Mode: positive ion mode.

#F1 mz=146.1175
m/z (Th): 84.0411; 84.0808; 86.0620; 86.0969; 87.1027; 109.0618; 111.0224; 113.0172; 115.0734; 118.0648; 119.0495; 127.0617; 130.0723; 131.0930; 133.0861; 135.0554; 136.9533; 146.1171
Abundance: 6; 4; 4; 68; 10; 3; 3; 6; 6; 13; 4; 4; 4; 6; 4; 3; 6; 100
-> Mass differences fit C2H4O2 to 86.0969. The ion is C7H16NO2+. Likely class: Carboxylic acids and derivatives. This scan alone may not settle the call. (p = 0.96). RT = 83 s

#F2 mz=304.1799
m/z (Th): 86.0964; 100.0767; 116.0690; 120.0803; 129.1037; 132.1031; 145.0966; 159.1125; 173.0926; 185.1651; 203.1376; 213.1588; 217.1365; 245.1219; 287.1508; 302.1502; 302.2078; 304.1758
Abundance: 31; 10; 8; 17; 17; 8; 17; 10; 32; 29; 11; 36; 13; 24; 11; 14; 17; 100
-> Ion formula probably C15H22N5O2+. This scan alone may not settle the call. RT = 84 s

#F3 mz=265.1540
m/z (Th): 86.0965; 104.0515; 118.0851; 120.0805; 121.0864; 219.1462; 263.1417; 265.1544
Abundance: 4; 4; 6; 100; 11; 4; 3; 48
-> C14H21N2O3+; most likely C14H20N2O3 as [M+H]+. No structure assigned. This scan alone may not settle the call. (p = 0.90). RT = 94 s

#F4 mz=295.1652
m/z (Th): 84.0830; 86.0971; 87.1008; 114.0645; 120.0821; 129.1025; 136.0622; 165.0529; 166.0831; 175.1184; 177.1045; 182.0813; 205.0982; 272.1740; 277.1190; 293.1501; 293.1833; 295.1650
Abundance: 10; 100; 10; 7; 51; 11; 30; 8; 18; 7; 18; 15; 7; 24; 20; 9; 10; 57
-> [M+H]+ of C15H22N2O4; a weak lead is H-Tyr-Leu-OH, CC(C)CC(NC(=O)C(N)Cc1ccc(O)cc1)C(=O)O or something close to it. Likely class: Carboxylic acids and derivatives. This scan alone may not settle the call. (p = 0.66). RT = 86 s.
Ranked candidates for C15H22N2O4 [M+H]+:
H-Tyr-Leu-OH, CC(C)CC(NC(=O)C(N)Cc1ccc(O)cc1)C(=O)O 11%
H-Tyr-Ile-OH, CCC(C)C(NC(=O)C(N)Cc1ccc(O)cc1)C(=O)O 6%
CCCCC(NC(=O)C(N)Cc1ccc(O)cc1)C(=O)O 6%
not listed 77%

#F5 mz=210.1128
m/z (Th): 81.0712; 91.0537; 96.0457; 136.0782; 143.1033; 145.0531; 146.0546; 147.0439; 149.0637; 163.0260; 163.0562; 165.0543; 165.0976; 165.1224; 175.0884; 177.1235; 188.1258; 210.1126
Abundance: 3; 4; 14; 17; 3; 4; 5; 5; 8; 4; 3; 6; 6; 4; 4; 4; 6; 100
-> Mass differences fit C2H7N to 165.0543, C5H7NO3 to 81.0712. C11H16NO3+; most likely C11H15NO3 as [M+H]+. No structure assigned. RT = 91 s

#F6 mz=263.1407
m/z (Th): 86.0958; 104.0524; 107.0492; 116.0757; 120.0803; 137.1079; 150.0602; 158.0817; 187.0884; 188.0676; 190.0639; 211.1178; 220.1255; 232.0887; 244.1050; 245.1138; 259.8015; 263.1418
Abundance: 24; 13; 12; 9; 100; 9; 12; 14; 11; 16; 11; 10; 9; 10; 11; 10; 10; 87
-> Low-mass fragments fit 137.1079 C8H13N2+, 86.0958 C5H12N+. Possible markers: 86.0958 (leucine or isoleucine immonium). Tentative formulas, best first: C14H19N2O3+, score 0.10. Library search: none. RT = 91 s

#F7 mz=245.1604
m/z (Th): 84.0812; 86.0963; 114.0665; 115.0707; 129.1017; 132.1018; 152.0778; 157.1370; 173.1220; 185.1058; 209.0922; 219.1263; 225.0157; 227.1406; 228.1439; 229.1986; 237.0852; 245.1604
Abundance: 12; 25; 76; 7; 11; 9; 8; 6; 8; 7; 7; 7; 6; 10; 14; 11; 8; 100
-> C10H21N4O3+; most likely C10H20N4O3 as [M+H]+. No structure assigned. This scan alone may not settle the call. (p = 0.74). RT = 87 s

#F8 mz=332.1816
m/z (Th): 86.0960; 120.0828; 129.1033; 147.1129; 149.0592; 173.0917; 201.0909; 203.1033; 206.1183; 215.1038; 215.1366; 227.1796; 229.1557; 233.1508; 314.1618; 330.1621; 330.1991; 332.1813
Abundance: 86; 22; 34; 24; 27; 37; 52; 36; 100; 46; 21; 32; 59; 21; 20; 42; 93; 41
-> Mass differences fit C8H13NO5 to 129.1033. C14H26N3O6+; most likely C14H25N3O6 as [M+H]+. No structure assigned. This scan alone may not settle the call. (p = 0.92). RT = 88 s

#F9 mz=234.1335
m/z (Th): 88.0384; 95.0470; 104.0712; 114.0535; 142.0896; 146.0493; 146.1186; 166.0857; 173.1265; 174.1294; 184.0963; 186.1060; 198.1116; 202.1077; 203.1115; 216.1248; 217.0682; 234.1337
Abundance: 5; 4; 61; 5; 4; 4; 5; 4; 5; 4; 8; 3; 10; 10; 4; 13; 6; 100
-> Mass differences fit CH4O to 202.1077, 2 H2O to 198.1116. [M+H]+ of C10H19NO5; a weak lead is Hopantenic acid, CC(C)(CO)C(O)C(=O)NCCCC(=O)O or something close to it. Likely class: Carboxylic acids and derivatives. (p = 0.55). RT = 98 s.
Ranked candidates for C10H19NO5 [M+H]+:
Hopantenic acid, CC(C)(CO)C(O)C(=O)NCCCC(=O)O 34%
Methyl pantothenate, COC(=O)CCNC(=O)C(O)C(C)(C)CO 9%
not listed 57%

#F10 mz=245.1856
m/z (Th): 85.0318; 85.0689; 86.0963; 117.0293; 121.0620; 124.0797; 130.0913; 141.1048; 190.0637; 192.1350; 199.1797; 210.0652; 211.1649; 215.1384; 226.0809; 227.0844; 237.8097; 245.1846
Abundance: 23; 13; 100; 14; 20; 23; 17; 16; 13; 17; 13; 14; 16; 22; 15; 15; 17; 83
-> Mass differences fit CH2O2 to 199.1797. C12H25N2O3+; most likely C12H24N2O3 as [M+H]+. No structure assigned. RT = 99 s

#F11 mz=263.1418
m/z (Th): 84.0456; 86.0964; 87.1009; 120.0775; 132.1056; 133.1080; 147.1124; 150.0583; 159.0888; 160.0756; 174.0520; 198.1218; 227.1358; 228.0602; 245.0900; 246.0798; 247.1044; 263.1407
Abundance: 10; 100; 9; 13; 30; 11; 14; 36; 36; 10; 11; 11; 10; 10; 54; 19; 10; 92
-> Low-mass fragments fit 147.1124 C6H15N2O2+, 86.0964 C5H12N+, 84.0456 C4H6NO+. Possible markers: 86.0964 (leucine or isoleucine immonium). Formula: undetermined. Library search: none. RT = 86 s

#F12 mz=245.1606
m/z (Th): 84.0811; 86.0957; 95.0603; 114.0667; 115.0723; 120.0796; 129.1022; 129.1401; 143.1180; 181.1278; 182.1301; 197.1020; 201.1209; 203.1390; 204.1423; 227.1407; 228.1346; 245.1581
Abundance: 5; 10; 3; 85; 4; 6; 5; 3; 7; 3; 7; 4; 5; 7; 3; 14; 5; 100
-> Low-mass fragments fit 86.0957 C5H12N+, 84.0811 C5H10N+. Tentative formulas, best first: C10H21N4O3+, score 0.80. If right, neutral C10H20N4O3, [M+H]+. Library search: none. RT = 86 s

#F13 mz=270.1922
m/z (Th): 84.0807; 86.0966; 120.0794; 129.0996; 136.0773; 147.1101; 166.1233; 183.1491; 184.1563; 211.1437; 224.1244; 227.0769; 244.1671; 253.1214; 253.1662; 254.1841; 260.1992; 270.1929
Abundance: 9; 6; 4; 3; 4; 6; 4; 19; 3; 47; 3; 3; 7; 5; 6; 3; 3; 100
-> Mass differences fit NH3 to 253.1662. C12H24N5O2+; most likely C12H23N5O2 as [M+H]+. No structure assigned. Likely class: Carboxylic acids and derivatives. (p = 0.75). RT = 83 s.
Ranked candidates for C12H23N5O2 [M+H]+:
cyclo(L-Leu-Arg), CC(C)CC1NC(=O)C(CCCNC(=N)N)NC1=O 38%
CCC(C)C1NC(=O)C(CCCNC(=N)N)NC1=O (in silico) 5%
not listed 57%

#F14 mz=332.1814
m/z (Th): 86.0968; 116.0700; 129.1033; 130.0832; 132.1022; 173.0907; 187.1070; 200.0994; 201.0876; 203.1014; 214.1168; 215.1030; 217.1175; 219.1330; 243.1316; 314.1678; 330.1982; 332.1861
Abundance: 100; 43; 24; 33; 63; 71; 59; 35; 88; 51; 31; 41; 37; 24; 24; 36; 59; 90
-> Mass differences fit C8H13NO5 to 129.1033. Low-mass fragments fit 129.1033 C6H13N2O+, 116.0700 C5H10NO2+, 86.0968 C5H12N+. Possible markers: 86.0968 (leucine or isoleucine immonium). Formula: undetermined. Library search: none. RT = 85 s

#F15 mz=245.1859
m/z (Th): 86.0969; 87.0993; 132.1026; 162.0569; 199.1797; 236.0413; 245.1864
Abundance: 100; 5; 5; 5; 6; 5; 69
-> C12H25N2O3+; most likely C12H24N2O3 as [M+H]+. No structure assigned. Likely class: Carboxylic acids and derivatives. This scan alone may not settle the call. (p = 0.82). RT = 97 s.
Ranked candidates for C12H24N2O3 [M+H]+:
Leucylleucine, CC(C)CC(N)C(=O)NC(CC(C)C)C(=O)O 9%
H-Leu-Ile-OH, CCC(C)C(NC(=O)C(N)CC(C)C)C(=O)O 7%
not listed 84%

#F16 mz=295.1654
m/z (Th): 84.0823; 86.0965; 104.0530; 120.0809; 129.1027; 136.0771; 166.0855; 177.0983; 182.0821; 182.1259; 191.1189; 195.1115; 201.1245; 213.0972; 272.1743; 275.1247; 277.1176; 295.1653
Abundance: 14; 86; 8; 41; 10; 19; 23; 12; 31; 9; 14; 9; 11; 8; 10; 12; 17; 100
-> Ion formula probably C15H23N2O4+. Likely class: Carboxylic acids and derivatives. (p = 0.63). RT = 87 s.
Ranked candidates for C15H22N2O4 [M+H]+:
H-Leu-Tyr-OH, CC(C)CC(N)C(=O)NC(Cc1ccc(O)cc1)C(=O)O 13%
Ile-Tyr, CCC(C)C(N)C(=O)NC(Cc1ccc(O)cc1)C(=O)O 5%
not listed 82%

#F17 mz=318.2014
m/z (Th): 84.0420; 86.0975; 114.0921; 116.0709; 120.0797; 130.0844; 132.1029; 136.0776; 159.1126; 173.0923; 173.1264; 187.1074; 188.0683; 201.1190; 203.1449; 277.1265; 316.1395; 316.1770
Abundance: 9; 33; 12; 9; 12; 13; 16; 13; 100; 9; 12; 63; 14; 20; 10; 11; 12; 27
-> C14H28N3O5+; most likely C14H27N3O5 as [M+H]+. No structure assigned. This scan alone may not settle the call. (p = 0.71). RT = 100 s

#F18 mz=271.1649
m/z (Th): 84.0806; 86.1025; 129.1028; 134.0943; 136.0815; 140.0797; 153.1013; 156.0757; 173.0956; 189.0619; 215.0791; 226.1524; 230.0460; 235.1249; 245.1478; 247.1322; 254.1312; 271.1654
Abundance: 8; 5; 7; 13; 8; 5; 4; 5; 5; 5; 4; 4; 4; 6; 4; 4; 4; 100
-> Low-mass fragments fit 84.0806 C5H10N+. Possible markers: 84.0806 (lysine or pipecolate immonium). Formula: undetermined. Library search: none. RT = 98 s

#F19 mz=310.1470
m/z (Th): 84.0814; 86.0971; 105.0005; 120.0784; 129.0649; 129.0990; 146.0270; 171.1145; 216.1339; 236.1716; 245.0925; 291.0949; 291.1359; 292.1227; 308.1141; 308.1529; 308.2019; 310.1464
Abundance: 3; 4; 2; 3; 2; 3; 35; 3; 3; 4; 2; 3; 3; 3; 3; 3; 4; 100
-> Low-mass fragments fit 86.0971 C5H12N+, 84.0814 C5H10N+. Formula: undetermined. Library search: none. RT = 99 s

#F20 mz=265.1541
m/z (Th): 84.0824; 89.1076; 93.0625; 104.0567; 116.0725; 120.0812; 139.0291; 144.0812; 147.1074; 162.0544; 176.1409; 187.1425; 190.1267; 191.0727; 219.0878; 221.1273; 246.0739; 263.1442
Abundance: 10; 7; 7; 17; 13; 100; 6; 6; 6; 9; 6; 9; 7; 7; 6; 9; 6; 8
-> Ion formula probably C14H21N2O3+. (p = 0.58). RT = 95 s

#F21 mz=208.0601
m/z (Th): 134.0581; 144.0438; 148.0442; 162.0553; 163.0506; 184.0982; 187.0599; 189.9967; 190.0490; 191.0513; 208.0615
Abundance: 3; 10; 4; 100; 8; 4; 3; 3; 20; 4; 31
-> Mass differences fit H2O to 190.0490, CH2O2 to 162.0553. C10H10NO4+; most likely C10H9NO4 as [M+H]+. No structure assigned. This scan alone may not settle the call. (p = 0.90). RT = 100 s

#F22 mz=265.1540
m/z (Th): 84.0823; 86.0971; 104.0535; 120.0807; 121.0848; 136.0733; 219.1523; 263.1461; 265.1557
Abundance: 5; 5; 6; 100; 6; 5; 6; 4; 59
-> Likely Phenylalanylvaline, CC(C)C(NC(=O)C(N)Cc1ccccc1)C(=O)O or a close isomer (C14H20N2O3, [M+H]+). Likely class: Carboxylic acids and derivatives. This scan alone may not settle the call. (p = 0.72). RT = 93 s.
Ranked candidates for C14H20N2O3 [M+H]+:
Phenylalanylvaline, CC(C)C(NC(=O)C(N)Cc1ccccc1)C(=O)O 72%
not listed 28%

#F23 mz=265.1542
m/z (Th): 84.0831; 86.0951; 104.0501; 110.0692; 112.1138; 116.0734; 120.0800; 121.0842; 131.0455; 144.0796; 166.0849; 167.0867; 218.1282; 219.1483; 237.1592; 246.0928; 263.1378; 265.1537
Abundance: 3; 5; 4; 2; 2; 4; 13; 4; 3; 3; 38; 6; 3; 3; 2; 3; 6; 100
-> Ion formula probably C14H21N2O3+. This scan alone may not settle the call. RT = 101 s

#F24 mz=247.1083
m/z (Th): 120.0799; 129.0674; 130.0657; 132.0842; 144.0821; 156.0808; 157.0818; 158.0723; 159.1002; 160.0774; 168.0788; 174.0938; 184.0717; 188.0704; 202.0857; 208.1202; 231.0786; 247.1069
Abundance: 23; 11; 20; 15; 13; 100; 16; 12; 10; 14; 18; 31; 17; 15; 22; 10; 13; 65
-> Mass differences fit CH3NO to 202.0857. C13H15N2O3+; most likely C13H14N2O3 as [M+H]+. No structure assigned. (p = 0.71). RT = 93 s.
Ranked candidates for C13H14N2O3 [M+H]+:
Hyrtioreticulin C, CC1NC(C(=O)O)Cc2c[nH]c3ccc(O)c1c23 10%
O=C(O)C1Cc2c([nH]c3ccccc23)C(CO)N1 6%
NC1CCc2cccc3c2N(C1=O)C(C(=O)O)C3 5%
not listed 79%

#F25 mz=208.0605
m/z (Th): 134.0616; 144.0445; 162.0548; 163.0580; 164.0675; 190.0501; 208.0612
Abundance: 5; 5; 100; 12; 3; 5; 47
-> Mass differences fit CH2O2 to 162.0548. C10H10NO4+; most likely C10H9NO4 as [M+H]+. No structure assigned. This scan alone may not settle the call. (p = 0.91). RT = 93 s.
Ranked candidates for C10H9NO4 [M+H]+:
2-(6-hydroxy-2-oxo-1,3-dihydroindol-3-yl)acetic acid, O=C(O)CC1C(=O)Nc2cc(O)ccc21 7%
2-(7-hydroxy-2-oxo-1,3-dihydroindol-3-yl)acetic acid, O=C(O)CC1C(=O)Nc2c(O)cccc21 6%
2-(5-hydroxy-2-oxo-1,3-dihydroindol-3-yl)acetic acid, O=C(O)CC1C(=O)Nc2ccc(O)cc21 (in silico) 4%
not listed 83%

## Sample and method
Sample origin: Mus musculus
Acquired on: maXis
Study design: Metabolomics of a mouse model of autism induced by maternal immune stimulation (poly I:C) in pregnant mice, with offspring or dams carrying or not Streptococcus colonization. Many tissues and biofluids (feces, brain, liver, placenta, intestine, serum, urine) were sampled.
Run details: material: cecum
Study: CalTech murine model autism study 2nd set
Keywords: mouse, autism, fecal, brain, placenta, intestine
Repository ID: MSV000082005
